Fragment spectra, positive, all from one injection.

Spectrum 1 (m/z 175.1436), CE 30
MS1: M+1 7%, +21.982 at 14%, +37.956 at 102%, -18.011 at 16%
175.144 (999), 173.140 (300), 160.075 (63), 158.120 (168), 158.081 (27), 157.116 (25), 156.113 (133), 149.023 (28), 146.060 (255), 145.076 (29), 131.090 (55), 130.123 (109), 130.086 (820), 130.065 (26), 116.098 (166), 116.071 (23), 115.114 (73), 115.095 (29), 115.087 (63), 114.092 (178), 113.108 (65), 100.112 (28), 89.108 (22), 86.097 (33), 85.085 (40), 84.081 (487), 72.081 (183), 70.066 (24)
C8H19N2O2+; most likely C8H18N2O2 as [M+H]+. No structure assigned. RT 13.6 min.
Peak assignments: 72.081: C4H10N+; 84.081: C5H10N+ loss of C3H9NO2; 86.097: C5H12N+ loss of C3H7NO2; 113.108: C6H13N2+ loss of C2H6O2; 114.092: C6H12NO+ loss of C2H7NO; 115.087: C5H11N2O+ loss of C3H8O; 130.086: C6H12NO2+ loss of C2H7N; 130.123: C7H16NO+ loss of CH3NO; 175.144: precursor

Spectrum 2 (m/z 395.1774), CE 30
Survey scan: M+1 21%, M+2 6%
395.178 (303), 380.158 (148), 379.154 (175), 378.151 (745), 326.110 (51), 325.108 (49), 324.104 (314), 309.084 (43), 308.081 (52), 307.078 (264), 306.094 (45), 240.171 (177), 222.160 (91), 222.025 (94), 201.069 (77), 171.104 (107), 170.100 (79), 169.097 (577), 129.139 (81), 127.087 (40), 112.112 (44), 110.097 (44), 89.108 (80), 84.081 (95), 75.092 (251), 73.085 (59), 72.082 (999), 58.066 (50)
C15H31N4O4S2+; most likely C15H30N4O4S2 as [M+H]+. No structure assigned. Class: Carboxylic acids and derivatives. RT 13.5 min.
Peak assignments: 58.066: C3H8N+; 72.082: C4H10N+; 75.092: C3H11N2+; 84.081: C5H10N+; 89.108: C4H13N2+; 110.097: C7H12N+; 112.112: C7H14N+; 127.087: C6H11N2O+; 129.139: C7H17N2+; 169.097: C8H13N2O2+; 201.069: C8H13N2O2S+; 222.025: C7H12NO3S2+; 222.160: C12H20N3O+; 240.171: C12H22N3O2+; 306.094: C11H20N3O3S2+ loss of C4H11NO; 307.078: C11H19N2O4S2+ loss of C4H12N2; 324.104: C11H22N3O4S2+ loss of C4H9N; 378.151: C15H28N3O4S2+ loss of NH3; 395.178: precursor

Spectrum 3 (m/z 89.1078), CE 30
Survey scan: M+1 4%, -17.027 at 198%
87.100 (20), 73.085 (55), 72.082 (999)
C4H13N2+; most likely C4H12N2 as [M+H]+. No structure assigned. Class: Organonitrogen compounds. RT 13.7 min.
Candidates for C4H12N2 [M+H]+, with the chance of each: Putrescine, NCCCCN 16%; 1,1-Dimethylethylenediamine, CN(C)CCN 5%; N-Ethylethylenediamine, CCNCCN 3%; not listed 76%
Peak assignments: 72.082: C4H10N+ loss of NH3

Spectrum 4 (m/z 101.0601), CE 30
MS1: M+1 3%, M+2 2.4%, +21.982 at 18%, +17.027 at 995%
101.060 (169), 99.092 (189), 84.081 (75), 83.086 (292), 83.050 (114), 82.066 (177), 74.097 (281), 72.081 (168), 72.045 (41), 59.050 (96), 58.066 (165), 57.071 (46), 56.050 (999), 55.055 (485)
C5H9O2+; most likely C5H8O2 as [M+H]+. No structure assigned. RT 13.6 min.

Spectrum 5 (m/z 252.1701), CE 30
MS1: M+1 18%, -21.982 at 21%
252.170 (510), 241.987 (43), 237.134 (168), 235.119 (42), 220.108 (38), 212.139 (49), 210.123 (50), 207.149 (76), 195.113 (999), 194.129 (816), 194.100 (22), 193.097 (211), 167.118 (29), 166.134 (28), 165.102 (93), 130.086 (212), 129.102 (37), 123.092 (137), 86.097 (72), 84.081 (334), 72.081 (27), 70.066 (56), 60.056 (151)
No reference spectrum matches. Formula candidates: C13H22N3O2+ (score 0.46, explains 86%). Neutral losses: C3H9N to 193.097. Small ions: 123.092 C7H11N2+, 86.097 C5H12N+, 84.081 C5H10N+, 70.066 C4H8N+. RT 13.7 min.

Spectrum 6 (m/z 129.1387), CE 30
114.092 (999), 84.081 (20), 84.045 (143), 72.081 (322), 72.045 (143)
C7H17N2+; most likely C7H16N2 as [M+H]+. No structure assigned. Much of the strong signal is not assigned to this ion. The spectrum may be mixed. RT 13.5 min.

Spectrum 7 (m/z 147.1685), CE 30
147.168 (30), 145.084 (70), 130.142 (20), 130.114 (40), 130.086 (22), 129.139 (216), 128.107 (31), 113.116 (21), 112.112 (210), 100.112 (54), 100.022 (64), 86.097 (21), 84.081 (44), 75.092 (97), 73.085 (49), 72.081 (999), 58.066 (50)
Tentatively spermidine, NCCCCNCCCN (C7H19N3, [M+H]+). Class: Organonitrogen compounds. The selected precursor is its M+1 isotope peak. The spectrum may be mixed. RT 13.7 min.

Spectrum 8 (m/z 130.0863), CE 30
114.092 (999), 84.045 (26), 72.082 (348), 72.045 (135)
C6H12NO2+; most likely C6H11NO2 as [M+H]+. No structure assigned. The spectrum may be mixed. RT 13.5 min.

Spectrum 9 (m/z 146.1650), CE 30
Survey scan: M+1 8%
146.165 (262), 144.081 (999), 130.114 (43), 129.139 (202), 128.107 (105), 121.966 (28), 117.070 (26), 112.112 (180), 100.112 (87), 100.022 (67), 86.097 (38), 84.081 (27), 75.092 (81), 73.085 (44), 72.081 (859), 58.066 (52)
Tentatively spermidine, NCCCCNCCCN (C7H19N3, [M+H]+). RT 13.6 min.

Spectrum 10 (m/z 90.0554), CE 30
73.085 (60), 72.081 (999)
Composition C3H8NO2+; not identified further. Much of the strong signal is not assigned to this ion. The spectrum may be mixed. RT 13.7 min.

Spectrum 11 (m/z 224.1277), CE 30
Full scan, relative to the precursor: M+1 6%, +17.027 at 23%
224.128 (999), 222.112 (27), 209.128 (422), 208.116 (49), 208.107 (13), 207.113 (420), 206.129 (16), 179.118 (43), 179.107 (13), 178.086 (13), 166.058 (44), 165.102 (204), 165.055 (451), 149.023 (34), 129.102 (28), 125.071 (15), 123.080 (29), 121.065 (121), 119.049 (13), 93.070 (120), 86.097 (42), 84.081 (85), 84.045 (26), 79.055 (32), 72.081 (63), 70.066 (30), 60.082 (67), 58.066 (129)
Ion formula probably C12H18NO3+. A better scan would help confirm this. RT 13.5 min.

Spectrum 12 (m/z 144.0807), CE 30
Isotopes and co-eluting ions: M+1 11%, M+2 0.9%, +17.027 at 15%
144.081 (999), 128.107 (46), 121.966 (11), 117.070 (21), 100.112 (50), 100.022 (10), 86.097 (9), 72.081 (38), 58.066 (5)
Ion formula probably C10H10N+. RT 13.6 min.

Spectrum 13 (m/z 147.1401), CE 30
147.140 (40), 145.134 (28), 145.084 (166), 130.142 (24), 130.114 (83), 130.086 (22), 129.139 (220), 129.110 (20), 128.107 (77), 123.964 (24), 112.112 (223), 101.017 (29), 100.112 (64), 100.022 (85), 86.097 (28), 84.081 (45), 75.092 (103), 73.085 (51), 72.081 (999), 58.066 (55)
C7H17N2O+; most likely C7H16N2O as [M+H]+. No structure assigned. The selected precursor is its M+2 isotope peak. The spectrum may be mixed. RT 13.5 min.

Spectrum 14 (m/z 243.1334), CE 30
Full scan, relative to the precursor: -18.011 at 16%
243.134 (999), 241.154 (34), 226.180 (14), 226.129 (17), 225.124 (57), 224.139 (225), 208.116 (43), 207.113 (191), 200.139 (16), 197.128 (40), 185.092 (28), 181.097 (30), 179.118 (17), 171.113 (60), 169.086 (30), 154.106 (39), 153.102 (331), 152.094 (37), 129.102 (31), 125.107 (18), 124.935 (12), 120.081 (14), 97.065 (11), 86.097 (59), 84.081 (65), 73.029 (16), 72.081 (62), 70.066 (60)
Ion formula probably C11H19N2O4+. RT 13.5 min.
Peak assignments: 70.066: C4H8N+; 72.081: C4H10N+; 73.029: C3H5O2+; 84.081: C5H10N+; 86.097: C5H12N+; 120.081: C8H10N+; 125.107: C7H13N2+; 129.102: C6H13N2O+; 152.094: C8H12N2O+•; 153.102: C8H13N2O+ loss of C3H6O3; 169.086: C9H13O3+ loss of C2H6N2O; 171.113: C8H15N2O2+ loss of C3H4O2; 179.118: C10H15N2O+ loss of CH2O2 + H2O; 181.097: C9H13N2O2+ loss of C2H6O2; 185.092: C8H13N2O3+ loss of C3H6O; 197.128: C10H17N2O2+ loss of CH2O2; 207.113: C11H15N2O2+ loss of 2 H2O; 225.124: C11H17N2O3+ loss of H2O; 243.134: precursor

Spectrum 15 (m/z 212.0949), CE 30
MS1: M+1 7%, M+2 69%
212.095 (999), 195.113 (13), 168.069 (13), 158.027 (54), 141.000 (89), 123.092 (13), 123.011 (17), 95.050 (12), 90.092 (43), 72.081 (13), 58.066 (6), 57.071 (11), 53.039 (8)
Ion formula probably C7H18NO4S+. RT 13.7 min.

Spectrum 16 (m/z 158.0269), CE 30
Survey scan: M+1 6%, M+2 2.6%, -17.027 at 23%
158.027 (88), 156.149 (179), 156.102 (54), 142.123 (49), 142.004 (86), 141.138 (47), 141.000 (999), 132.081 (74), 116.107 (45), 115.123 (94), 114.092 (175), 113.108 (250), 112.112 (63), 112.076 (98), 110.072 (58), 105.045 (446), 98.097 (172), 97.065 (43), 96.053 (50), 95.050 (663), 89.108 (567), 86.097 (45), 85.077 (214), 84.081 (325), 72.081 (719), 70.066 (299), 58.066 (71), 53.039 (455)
Likely Benzenesulfonamide, NS(=O)(=O)c1ccccc1 or a close isomer (C6H7NO2S, [M+H]+). Much of the strong signal is not assigned to this ion. RT 13.5 min.

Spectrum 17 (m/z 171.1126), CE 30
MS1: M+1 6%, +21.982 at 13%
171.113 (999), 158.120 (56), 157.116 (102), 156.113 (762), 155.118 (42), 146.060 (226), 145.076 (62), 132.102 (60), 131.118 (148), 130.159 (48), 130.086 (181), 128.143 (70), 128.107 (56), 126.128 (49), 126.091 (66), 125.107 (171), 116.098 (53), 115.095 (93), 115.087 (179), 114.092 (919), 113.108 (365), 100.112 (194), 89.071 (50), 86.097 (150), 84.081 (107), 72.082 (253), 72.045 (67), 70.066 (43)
C8H15N2O2+; most likely C8H14N2O2 as [M+H]+. No structure assigned. RT 13.6 min.
Peak assignments: 70.066: C4H8N+; 72.045: C3H6NO+ loss of C5H9NO; 72.082: C4H10N+ loss of C4H5NO2; 84.081: C5H10N+ loss of C3H5NO2; 86.097: C5H12N+ loss of C3H3NO2; 89.071: C3H9N2O+ loss of C5H6O; 100.112: C6H14N+ loss of C2HNO2; 113.108: C6H13N2+ loss of C2H2O2; 114.092: C6H12NO+ loss of C2H3NO; 115.087: C5H11N2O+ loss of C3H4O; 125.107: C7H13N2+ loss of CH2O2; 126.091: C7H12NO+ loss of CH3NO; 128.107: C7H14NO+ loss of HNCO; 130.086: C6H12NO2+ loss of C2H3N; 132.102: C6H14NO2+ loss of C2HN; 171.113: precursor

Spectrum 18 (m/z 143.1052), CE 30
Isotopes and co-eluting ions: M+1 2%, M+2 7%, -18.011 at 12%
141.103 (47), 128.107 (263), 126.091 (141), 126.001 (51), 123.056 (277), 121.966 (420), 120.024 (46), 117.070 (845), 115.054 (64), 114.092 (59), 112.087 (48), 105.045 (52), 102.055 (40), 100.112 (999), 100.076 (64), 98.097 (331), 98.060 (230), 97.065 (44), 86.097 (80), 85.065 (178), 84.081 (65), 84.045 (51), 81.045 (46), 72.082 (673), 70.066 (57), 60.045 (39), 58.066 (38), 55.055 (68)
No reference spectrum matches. Formula: undetermined. Small ions: 100.076 C5H10NO+, 98.097 C6H12N+, 98.060 C5H8NO+, 86.097 C5H12N+, 85.065 C5H9O+, 84.081 C5H10N+, 84.045 C4H6NO+, 72.082 C4H10N+, 70.066 C4H8N+. RT 13.6 min.

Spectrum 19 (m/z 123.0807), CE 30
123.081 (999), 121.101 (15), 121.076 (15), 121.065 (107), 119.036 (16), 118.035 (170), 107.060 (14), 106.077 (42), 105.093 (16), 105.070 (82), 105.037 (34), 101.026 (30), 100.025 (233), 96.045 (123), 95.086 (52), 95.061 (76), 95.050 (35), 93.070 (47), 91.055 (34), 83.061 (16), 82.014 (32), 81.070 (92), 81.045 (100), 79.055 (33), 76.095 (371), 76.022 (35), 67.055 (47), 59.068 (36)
Ion formula probably C8H11O+. The spectrum may be mixed. RT 13.7 min.

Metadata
Sample origin: Mus musculus gut microbiota
Instrument: Thermo Q Exactive Orbitrap
Method: HILIC positive mode
Time: 24 h
Dose: 4 g/L
Material: culture medium of fecal microbiota
Treatment: 13C-cellulose
This injection: chromatography: HILIC; SeQuant ZIC-HILIC (150 x 2.1mm, 5um)
Data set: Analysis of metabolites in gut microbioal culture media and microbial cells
